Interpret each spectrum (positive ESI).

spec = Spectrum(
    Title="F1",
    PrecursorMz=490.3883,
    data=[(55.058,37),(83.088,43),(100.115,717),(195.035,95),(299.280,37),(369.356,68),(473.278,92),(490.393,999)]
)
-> The ion is C30H52NO4+. This scan alone may not settle the call. RT 254 s.

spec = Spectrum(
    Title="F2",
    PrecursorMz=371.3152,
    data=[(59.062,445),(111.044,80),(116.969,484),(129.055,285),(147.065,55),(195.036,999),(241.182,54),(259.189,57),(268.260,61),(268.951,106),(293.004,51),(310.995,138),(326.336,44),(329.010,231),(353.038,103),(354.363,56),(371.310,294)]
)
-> Tentative composition C22H43O4+. The call may need more than this one scan. Some main peaks are unassigned, so the spectrum may be mixed. RT 258 s.

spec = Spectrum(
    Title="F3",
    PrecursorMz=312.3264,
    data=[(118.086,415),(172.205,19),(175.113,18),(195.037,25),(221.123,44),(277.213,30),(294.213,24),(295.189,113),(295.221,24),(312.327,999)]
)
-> Tentative composition C20H42NO+. The call may need more than this one scan. RT 263 s.

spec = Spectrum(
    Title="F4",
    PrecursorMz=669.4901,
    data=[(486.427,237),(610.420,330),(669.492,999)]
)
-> Tentatively the lipid SM 30:1;O2 (C35H71N2O6P, [M+Na]+). RT 265 s.
Peak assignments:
  669.492 = precursor
  610.420 = C32H62NNaO6P+ (C3H9N lost)
  486.427 = C30H57NNaO2+

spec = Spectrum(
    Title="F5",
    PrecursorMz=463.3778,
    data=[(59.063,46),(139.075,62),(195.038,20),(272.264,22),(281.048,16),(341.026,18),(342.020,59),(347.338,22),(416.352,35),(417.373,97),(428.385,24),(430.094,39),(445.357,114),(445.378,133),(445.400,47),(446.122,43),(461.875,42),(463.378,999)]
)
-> Tentative composition C29H51O4+. This scan alone may not settle the call. RT 265 s.

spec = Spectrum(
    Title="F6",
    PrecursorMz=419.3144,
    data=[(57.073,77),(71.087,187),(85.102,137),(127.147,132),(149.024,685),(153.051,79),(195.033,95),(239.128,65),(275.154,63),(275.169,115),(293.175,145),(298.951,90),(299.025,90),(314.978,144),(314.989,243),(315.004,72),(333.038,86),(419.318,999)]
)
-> C26H43O4+; most likely C26H42O4 as [M+H]+. No structure assigned. RT 271 s.

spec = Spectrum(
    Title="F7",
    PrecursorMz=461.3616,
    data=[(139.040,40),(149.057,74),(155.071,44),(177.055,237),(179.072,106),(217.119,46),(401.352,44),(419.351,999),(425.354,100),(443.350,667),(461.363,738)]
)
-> C29H49O4+; most likely C29H48O4 as [M+H]+. No structure assigned. RT 271 s.
Chance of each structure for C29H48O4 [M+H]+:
  Cc1c(O)c(C)c(C(=O)O)c2c1CCC(C)(CCCC(C)CCCC(C)CCCC(C)C)O2, p=0.06
  Cc1c(C)c2c(c(C(=O)O)c1O)CCC(C)(CCCC(C)CCCC(C)CCCC(C)C)O2, p=0.05
  none of these, p=0.89
Peak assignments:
  461.363 = precursor
  443.350 = C29H47O3+ (H2O lost)
  419.351 = C27H47O3+ (C2H2O lost)
  177.055 = C10H9O3+
  155.071 = C8H11O3+

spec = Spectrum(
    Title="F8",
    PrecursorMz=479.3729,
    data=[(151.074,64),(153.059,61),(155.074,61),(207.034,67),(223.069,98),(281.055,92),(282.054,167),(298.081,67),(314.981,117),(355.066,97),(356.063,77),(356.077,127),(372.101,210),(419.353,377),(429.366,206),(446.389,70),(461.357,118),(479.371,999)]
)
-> Tentative composition C29H51O5+. This scan alone may not settle the call. RT 271 s.

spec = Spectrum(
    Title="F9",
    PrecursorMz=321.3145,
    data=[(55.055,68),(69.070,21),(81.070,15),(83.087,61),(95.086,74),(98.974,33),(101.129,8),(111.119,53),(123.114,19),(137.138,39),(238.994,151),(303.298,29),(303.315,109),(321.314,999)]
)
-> Tentative composition C22H41O+. This scan alone may not settle the call. RT 275 s.

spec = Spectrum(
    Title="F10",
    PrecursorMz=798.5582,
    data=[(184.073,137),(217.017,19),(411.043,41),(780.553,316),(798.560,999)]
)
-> Tentatively the lipid PC 36:4;O (C44H80NO9P, [M+H]+). RT 277 s.
Peak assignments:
  798.560 = precursor
  780.553 = C44H79NO8P+ (H2O lost)
  184.073 = C5H15NO4P+

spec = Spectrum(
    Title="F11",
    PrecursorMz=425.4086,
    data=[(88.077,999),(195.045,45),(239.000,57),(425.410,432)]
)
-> Low-mass fragments fit 88.077 C4H10NO+. Ranked ion formulas (unconfirmed): C26H53N2O2+, score 0.64. The first would be C26H52N2O2 as [M+H]+. RT 278 s.

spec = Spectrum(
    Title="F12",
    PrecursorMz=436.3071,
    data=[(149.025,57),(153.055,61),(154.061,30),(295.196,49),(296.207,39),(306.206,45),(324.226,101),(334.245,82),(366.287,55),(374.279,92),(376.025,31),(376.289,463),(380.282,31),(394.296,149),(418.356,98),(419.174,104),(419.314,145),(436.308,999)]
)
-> Precursor loses C2H2O to 394.296, C2H4O2 to 376.289. Low-mass fragments fit 153.055 C8H9O3+. RT 278 s.

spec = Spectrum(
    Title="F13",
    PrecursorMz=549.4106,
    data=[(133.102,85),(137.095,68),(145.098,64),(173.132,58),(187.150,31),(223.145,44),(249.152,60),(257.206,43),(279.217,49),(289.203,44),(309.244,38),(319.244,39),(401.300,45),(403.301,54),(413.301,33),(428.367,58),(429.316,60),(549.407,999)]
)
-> Low-mass fragments fit 133.102 C10H13+. RT 279 s.

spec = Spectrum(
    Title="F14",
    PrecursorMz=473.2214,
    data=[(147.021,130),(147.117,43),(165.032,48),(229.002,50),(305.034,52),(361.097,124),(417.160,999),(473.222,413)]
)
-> Precursor loses C4H8 to 417.160. Ranked ion formulas (unconfirmed): C23H39O6P2+, score 0.21. RT 283 s.

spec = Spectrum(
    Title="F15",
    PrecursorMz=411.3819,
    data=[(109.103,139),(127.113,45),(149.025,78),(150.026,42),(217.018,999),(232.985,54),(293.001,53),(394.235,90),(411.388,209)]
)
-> The ion is C26H51O3+. This ion alone may not settle the call. Some main peaks are unassigned, so the spectrum may be mixed. RT 283 s.

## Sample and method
Sample origin: Homo sapiens
Sample: method: QTOF positive mode; clinical group: treatment-resistant depression; treatment: electroconvulsive therapy; time: baseline before first ECT; material: blood plasma
Project: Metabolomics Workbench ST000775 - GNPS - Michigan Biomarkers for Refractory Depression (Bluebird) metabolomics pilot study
